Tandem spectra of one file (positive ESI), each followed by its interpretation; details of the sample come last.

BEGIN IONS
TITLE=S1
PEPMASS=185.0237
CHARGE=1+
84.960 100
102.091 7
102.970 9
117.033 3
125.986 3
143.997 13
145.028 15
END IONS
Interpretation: Reads as inorganic or metal-containing ion. Retention 2.1 min.

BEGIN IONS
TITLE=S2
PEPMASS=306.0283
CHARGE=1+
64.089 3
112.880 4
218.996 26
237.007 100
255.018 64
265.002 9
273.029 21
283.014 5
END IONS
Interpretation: Tentative formulas, best first: C10H12NO8S+ (score 0.85, explains 71%). If right, neutral C10H11NO8S, [M+H]+. If C10H12NO8S+: fragments: 265.002 C8H9O8S+, 237.007 C7H9O7S+, 218.996 C7H7O6S+. Retention 2.2 min.

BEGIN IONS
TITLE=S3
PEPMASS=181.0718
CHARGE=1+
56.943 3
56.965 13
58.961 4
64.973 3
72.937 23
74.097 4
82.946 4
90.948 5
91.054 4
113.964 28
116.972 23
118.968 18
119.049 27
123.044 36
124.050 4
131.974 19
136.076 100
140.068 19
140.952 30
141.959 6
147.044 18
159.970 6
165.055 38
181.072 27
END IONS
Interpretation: Tentative composition C7H9N4O2+. The call may need more than this one scan. Much of the strong signal is not assigned to this ion. Retention 2.8 min.

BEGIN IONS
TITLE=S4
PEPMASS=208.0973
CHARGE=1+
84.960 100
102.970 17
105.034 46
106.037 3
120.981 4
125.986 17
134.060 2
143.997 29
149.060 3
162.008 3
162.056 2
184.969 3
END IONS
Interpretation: Tentative composition C11H14NO3+. The call may need more than this one scan. Much of the strong signal is not assigned to this ion. Retention 3.2 min.

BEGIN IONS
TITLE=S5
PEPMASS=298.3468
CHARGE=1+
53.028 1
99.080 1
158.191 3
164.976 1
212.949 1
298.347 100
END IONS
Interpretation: The ion is C20H44N+. Retention 6.7 min.

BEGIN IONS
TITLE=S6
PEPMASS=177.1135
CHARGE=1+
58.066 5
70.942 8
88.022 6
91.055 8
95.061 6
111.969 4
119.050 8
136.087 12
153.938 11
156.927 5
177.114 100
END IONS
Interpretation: The ion is C9H13N4+. A better scan would help confirm this. Retention 8.0 min.

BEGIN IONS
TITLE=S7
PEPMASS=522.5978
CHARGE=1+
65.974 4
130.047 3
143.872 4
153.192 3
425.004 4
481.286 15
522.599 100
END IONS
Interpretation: Tentative composition C36H76N+. Retention 9.2 min.

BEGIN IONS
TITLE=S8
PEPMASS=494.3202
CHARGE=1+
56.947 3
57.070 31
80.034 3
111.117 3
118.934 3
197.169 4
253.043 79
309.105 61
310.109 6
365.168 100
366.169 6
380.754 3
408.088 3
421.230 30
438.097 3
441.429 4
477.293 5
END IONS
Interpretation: Tentative formulas, best first: C30H44N3OS+ (score 0.33, explains 68%). Retention 9.5 min.

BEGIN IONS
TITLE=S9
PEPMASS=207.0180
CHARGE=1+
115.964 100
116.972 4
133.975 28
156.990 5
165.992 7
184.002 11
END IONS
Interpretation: Reads as inorganic or metal-containing ion. Retention 9.7 min.

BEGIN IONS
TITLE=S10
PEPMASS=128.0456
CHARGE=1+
55.055 5
59.931 5
66.957 5
69.955 5
69.993 30 C2NO2+ (loss of C2H6N2)
76.047 5
83.049 9
85.040 14 C3H5N2O+ (loss of HNCO)
87.019 98 C2H3N2O2+ (loss of C2H3N)
88.076 10
102.875 5
128.046 100 precursor
END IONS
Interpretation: The ion is C4H6N3O2+. A better scan would help confirm this. Retention 9.7 min.

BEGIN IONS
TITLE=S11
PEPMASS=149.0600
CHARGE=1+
68.050 8
79.054 6 C6H7+ (loss of C3H2O2)
90.073 6
93.070 8 C7H9+ (loss of C2O2)
105.034 14 C7H5O+ (loss of C2H4O)
107.049 37 C7H7O+ (loss of C2H2O)
107.061 7
121.029 8 C7H5O2+ (loss of C2H4)
132.892 5
149.060 100 precursor
END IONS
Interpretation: Ion C9H9O2+, likely [M+H]+ of C9H8O2; structure open. Retention 10.1 min.

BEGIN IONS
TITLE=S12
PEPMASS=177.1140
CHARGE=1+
58.066 6 C3H8N+
91.054 4 C7H7+ (loss of C2H6N4)
94.065 2 C6H8N+ (loss of C3H5N3)
95.060 6 C5H7N2+ (loss of C4H6N2)
108.081 3 C7H10N+ (loss of C2H3N3)
109.076 4 C6H9N2+ (loss of C3H4N2)
118.065 3 C8H8N+ (loss of CH5N3)
119.049 12
119.060 2 C7H7N2+ (loss of C2H6N2)
123.092 2 C7H11N2+ (loss of C2H2N2)
124.087 2 C6H10N3+ (loss of C3H3N)
134.071 2 C7H8N3+ (loss of C2H5N)
135.092 12 C8H11N2+ (loss of CH2N2)
136.087 36 C7H10N3+ (loss of C2H3N)
137.082 2 C6H9N4+ (loss of C3H4)
137.095 7 C7H11N3+•
137.107 4 C8H13N2+ (loss of CN2)
148.087 3 C8H10N3+ (loss of CH3N)
149.083 2 C7H9N4+ (loss of C2H4)
149.107 3
150.103 4 C8H12N3+ (loss of HCN)
153.980 2
154.098 10
159.092 5
160.087 4 C9H10N3+ (loss of NH3)
161.095 2
161.107 5
177.114 100 precursor
END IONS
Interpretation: Tentative composition C9H13N4+. Retention 11.8 min.

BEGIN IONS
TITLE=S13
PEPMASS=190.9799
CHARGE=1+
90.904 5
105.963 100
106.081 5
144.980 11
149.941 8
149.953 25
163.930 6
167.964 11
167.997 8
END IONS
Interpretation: Reads as inorganic or metal-containing ion. Retention 12.0 min.

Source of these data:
Instrument: Q Exactive
Method: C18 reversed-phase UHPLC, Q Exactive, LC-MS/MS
Run type: standard
Material: Sigma chemical standard mixture
Project: ONR - Primary - Standards
